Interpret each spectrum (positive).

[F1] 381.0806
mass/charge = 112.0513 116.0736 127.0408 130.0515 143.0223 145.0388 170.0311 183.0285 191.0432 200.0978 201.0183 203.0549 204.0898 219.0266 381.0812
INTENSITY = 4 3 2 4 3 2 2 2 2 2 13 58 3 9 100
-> Best ion formula, uncertain: C15H18NaO10+. It comes off at 0.3 min.
Fragment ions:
m/z 381.0812 C15H18NaO10+ precursor
m/z 219.0266 C9H8NaO5+
m/z 201.0183 C9H6NaO4+
m/z 127.0408 C6H7O3+

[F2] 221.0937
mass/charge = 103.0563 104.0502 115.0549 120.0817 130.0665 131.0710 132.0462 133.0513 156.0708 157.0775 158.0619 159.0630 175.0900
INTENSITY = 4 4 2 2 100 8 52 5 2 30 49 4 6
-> Tentatively Oxindolylalanine, NC(CC1C(=O)Nc2ccccc21)C(=O)O (C11H12N2O3, [M+H]+). It comes off at 0.4 min.
Fragment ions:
m/z 175.0900 C10H11N2O+ (CH2O2 lost)
m/z 158.0619 C10H8NO+ (CH5NO2 lost)
m/z 157.0775 C10H9N2+ (CH2O2 + H2O lost)
m/z 132.0462 C8H6NO+ (C3H7NO2 lost)
m/z 130.0665 C9H8N+ (C2H5NO3 lost)
m/z 104.0502 C7H6N+
m/z 103.0563 C8H7+
Chance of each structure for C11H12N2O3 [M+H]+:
56% Oxindolylalanine, NC(CC1C(=O)Nc2ccccc21)C(=O)O
3% 2-amino-3-(3-hydroxyindol-3-yl)propanoic acid, NC(CC1(O)C=Nc2ccccc21)C(=O)O
3% NC1CC2(O)C(O)c3ccccc3N2C1=O (in silico)
38% none of these

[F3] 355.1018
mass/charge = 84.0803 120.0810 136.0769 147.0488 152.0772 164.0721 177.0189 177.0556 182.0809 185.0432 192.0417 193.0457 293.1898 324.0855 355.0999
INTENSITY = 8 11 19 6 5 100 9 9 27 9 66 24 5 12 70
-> Low-mass fragments fit 84.0803 C5H10N+. Candidate ion formulas, none certain: C12H23N2O6S2+ (96% of fragment height). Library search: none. It comes off at 0.7 min.

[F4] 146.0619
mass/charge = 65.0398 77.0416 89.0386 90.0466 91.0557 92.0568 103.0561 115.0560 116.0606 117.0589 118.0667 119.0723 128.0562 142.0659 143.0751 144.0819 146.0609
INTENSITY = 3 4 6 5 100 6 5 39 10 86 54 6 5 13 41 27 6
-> The ion is C9H8NO+. Likely class: Indoles and derivatives. A better scan would help confirm this. It comes off at 1.0 min.
Fragment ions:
m/z 146.0609 C9H8NO+ precursor
m/z 118.0667 C8H8N+ (CO lost)
m/z 103.0561 C8H7+ (HNCO lost)
m/z 91.0557 C7H7+ (C2HNO lost)
m/z 89.0386 C7H5+ (C2H3NO lost)

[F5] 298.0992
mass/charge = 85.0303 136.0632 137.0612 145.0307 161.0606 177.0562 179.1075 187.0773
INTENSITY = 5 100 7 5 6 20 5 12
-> Tentatively 5'-methylthioadenosine, CSCC1OC(n2cnc3c(N)ncnc32)C(O)C1O (C11H15N5O3S, [M+H]+). Likely class: 5'-deoxyribonucleosides. It comes off at 1.2 min.
Fragment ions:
m/z 137.0612 C8H9O2+
m/z 136.0632 C5H6N5+
m/z 85.0303 C4H5O2+
Chance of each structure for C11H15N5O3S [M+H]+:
56% 5'-methylthioadenosine, CSCC1OC(n2cnc3c(N)ncnc32)C(O)C1O
4% CSC1C(O)C(CO)OC1n1cnc2c(N)ncnc21
40% none of these

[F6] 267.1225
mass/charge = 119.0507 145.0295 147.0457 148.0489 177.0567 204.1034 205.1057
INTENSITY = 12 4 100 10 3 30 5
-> Candidate ion formulas, none certain: C14H19O5+ (76% of fragment height). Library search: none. It comes off at 1.3 min.

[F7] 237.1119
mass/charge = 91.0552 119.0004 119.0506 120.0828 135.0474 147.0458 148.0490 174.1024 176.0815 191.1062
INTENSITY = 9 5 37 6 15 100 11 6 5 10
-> Neutral losses: CH2O2 to 191.1062. No formula scored well. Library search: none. It comes off at 1.4 min.

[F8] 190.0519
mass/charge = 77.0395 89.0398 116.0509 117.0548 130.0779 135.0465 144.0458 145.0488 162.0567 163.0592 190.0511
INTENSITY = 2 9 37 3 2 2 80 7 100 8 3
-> Likely Kynurenic acid, O=C(O)c1cc(=O)c2ccccc2[nH]1 (C10H7NO3, [M+H]+). Likely class: Quinolines and derivatives. It comes off at 1.4 min.
Fragment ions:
m/z 190.0511 C10H8NO3+ precursor
m/z 162.0567 C9H8NO2+ (CO lost)
m/z 144.0458 C9H6NO+ (CH2O2 lost)
m/z 116.0509 C8H6N+ (C2H2O3 lost)
m/z 89.0398 C7H5+
Chance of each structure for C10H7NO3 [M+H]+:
78% Kynurenic acid, O=C(O)c1cc(=O)c2ccccc2[nH]1
5% 8-hydroxy-2-quinolinecarboxylic acid, O=C(O)c1ccc2cccc(O)c2n1
17% none of these

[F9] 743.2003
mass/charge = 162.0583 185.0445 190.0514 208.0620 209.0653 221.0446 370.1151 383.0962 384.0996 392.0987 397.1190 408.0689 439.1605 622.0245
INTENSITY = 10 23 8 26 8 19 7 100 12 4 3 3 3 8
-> Best ion formula, uncertain: C30H40NaO20+. It comes off at 1.5 min.

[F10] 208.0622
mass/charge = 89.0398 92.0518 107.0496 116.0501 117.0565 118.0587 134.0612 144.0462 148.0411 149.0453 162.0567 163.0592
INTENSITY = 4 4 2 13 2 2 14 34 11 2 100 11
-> Likely formula C10H9NO4 ([M+H]+, ion C10H10NO4+). Likely class: Indoles and derivatives. A better scan would help confirm this. It comes off at 1.7 min.
Fragment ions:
m/z 162.0567 C9H8NO2+ (CH2O2 lost)
m/z 148.0411 C8H6NO2+ (C2H4O2 lost)
m/z 144.0462 C9H6NO+ (CH2O2 + H2O lost)
m/z 134.0612 C8H8NO+ (C2H2O3 lost)
m/z 116.0501 C8H6N+ (C2H4O4 lost)
Chance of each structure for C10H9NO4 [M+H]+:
12% 2-(7-hydroxy-2-oxo-1,3-dihydroindol-3-yl)acetic acid, O=C(O)CC1C(=O)Nc2c(O)cccc21
4% 2-(6-hydroxy-2-oxo-1,3-dihydroindol-3-yl)acetic acid, O=C(O)CC1C(=O)Nc2cc(O)ccc21
3% 2-(5-hydroxy-2-oxo-1,3-dihydroindol-3-yl)acetic acid, O=C(O)CC1C(=O)Nc2ccc(O)cc21 (in silico)
81% none of these

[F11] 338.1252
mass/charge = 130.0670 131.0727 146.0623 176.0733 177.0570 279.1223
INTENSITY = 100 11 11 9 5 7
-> [M+H]+ of C16H19NO7; a weak lead is 1-DL-(Indole-3-acetyl)-myo-inositol, O=C(Cc1c[nH]c2ccccc12)OC1C(O)C(O)C(O)C(O)C1O or something close to it. Likely class: Indoles and derivatives. It comes off at 2.4 min.
Fragment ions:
m/z 177.0570 C10H9O3+
m/z 176.0733 C10H10NO2+
m/z 146.0623 C9H8NO+
m/z 130.0670 C9H8N+
Chance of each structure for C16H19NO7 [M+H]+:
14% 1-DL-(Indole-3-acetyl)-myo-inositol, O=C(Cc1c[nH]c2ccccc12)OC1C(O)C(O)C(O)C(O)C1O
14% Iaa-glucose, O=C(Cc1c[nH]c2ccccc12)OC1OC(CO)C(O)C(O)C1O
72% none of these

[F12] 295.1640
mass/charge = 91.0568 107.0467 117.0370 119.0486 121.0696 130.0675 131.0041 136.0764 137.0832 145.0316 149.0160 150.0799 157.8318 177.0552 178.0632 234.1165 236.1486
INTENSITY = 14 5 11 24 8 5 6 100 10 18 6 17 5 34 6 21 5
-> [M+H]+ of C15H22N2O4; a weak lead is H-Tyr-Leu-OH, CC(C)CC(NC(=O)C(N)Cc1ccc(O)cc1)C(=O)O or something close to it. A better scan would help confirm this. It comes off at 2.4 min.
Fragment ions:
m/z 234.1165 C13H16NO3+ (C2H7NO lost)
m/z 177.0552 C10H9O3+
m/z 145.0316 C9H5O2+
m/z 137.0832 C5H13O4+
m/z 136.0764 C8H10NO+
m/z 130.0675 C9H8N+
m/z 119.0486 C8H7O+
m/z 107.0467 C2H7N2O3+
m/z 91.0568 C7H7+
Chance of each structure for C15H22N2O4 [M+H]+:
29% H-Tyr-Leu-OH, CC(C)CC(NC(=O)C(N)Cc1ccc(O)cc1)C(=O)O
7% H-Tyr-Ile-OH, CCC(C)C(NC(=O)C(N)Cc1ccc(O)cc1)C(=O)O
64% none of these

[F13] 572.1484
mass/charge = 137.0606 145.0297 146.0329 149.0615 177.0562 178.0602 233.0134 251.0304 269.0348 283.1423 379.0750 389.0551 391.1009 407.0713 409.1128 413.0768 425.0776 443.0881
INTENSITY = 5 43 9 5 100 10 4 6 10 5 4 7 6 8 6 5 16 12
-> No formula scored well. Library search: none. It comes off at 2.6 min.

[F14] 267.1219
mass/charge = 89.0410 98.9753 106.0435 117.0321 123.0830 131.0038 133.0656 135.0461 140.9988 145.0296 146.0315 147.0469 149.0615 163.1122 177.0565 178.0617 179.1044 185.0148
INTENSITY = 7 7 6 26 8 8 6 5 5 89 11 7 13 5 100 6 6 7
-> No formula scored well. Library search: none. It comes off at 2.8 min.

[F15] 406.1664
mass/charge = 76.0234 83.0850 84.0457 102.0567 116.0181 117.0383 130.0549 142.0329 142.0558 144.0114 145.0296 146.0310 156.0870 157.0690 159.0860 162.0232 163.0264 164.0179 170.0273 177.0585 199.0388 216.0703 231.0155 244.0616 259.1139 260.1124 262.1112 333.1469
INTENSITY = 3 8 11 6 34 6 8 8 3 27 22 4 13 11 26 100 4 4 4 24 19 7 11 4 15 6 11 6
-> Best ion formula, uncertain: C16H28N3O7S+. It comes off at 2.9 min.
Fragment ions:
m/z 260.1124 C15H18NOS+
m/z 259.1139 C11H19N2O3S+
m/z 162.0232 C5H8NO3S+
m/z 159.0860 C8H15OS+
m/z 157.0690 C8H13OS+
m/z 156.0870 C8H14NS+
m/z 145.0296 C9H5O2+
m/z 142.0329 C6H8NOS+
m/z 117.0383 C5H9OS+
m/z 116.0181 C4H6NOS+
m/z 102.0567 C4H8NO2+
m/z 84.0457 C4H6NO+
m/z 83.0850 C6H11+
Chance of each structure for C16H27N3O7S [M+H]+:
9% CCCC(CC=O)SCC(NC(=O)CCC(N)C(=O)O)C(=O)NCC(=O)O
8% CCC(CC(C)=O)SCC(NC(=O)CCC(N)C(=O)O)C(=O)NCC(=O)O
6% CCC(=O)CC(C)SCC(NC(=O)CCC(N)C(=O)O)C(=O)NCC(=O)O
77% none of these

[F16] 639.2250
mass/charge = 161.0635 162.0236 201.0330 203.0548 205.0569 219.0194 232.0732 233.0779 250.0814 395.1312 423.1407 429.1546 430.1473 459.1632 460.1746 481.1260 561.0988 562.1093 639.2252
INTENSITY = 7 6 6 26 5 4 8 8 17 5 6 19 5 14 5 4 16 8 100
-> Likely formula C28H40O15 ([M+Na]+, ion C28H40NaO15+). A better scan would help confirm this. It comes off at 3.0 min.
Fragment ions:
m/z 459.1632 C22H28NaO9+
m/z 429.1546 C21H26NaO8+
m/z 423.1407 C13H27O15+
m/z 395.1312 C17H24NaO9+
m/z 203.0548 C6H12NaO6+
Chance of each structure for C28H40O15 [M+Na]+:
13% COc1cc(C(OC2OC(CO)C(O)C(O)C2O)C(CO)Oc2c(OC)cc(CC(O)CO)cc2OC)cc(OC)c1O (in silico)
87% none of these

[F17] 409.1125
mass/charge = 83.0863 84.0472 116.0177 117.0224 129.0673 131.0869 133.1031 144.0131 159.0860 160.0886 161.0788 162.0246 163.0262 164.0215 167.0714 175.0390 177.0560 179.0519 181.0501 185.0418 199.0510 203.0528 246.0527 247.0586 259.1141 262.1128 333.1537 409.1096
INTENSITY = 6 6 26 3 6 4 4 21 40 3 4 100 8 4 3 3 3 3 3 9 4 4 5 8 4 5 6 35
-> Low-mass fragments fit 84.0472 C4H6NO+, 83.0863 C6H11+. No formula scored well. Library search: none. It comes off at 3.0 min.

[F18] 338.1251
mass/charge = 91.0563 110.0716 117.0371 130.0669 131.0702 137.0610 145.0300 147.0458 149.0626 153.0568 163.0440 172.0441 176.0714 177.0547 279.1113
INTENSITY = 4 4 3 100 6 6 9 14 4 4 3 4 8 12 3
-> [M+H]+ of C16H19NO7; a weak lead is 1-DL-(Indole-3-acetyl)-myo-inositol, O=C(Cc1c[nH]c2ccccc12)OC1C(O)C(O)C(O)C(O)C1O or something close to it. It comes off at 3.2 min.
Fragment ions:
m/z 177.0547 C10H9O3+
m/z 176.0714 C10H10NO2+
m/z 147.0458 C9H7O2+
m/z 145.0300 C9H5O2+
m/z 137.0610 C8H9O2+
m/z 130.0669 C9H8N+
m/z 91.0563 C7H7+
Chance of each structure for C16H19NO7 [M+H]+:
17% 1-DL-(Indole-3-acetyl)-myo-inositol, O=C(Cc1c[nH]c2ccccc12)OC1C(O)C(O)C(O)C(O)C1O
15% Iaa-glucose, O=C(Cc1c[nH]c2ccccc12)OC1OC(CO)C(O)C(O)C1O
68% none of these

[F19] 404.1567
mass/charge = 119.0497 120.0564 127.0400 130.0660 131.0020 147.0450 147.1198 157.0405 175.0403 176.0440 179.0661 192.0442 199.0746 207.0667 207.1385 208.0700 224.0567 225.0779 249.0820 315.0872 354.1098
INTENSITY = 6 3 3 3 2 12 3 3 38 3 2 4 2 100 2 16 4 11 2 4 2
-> Likely formula C17H22O10 ([M+NH4]+, ion C17H26NO10+). This ion alone may not settle the call. It comes off at 3.3 min.
Fragment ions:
m/z 225.0779 C11H13O5+
m/z 224.0567 C10H10NO5+
m/z 207.0667 C11H11O4+
m/z 175.0403 C10H7O3+
m/z 147.0450 C9H7O2+
m/z 119.0497 C8H7O+

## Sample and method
Organism: Zea mays
Mass spectrometer: maXis
Preparation in this study: Foodomics extraction protocol for silage samples; LC-MS on a maXis QTOF instrument.
Sample: material: corn silage; treatment: before ensiling
Title: Corn silage samples 2017-2018
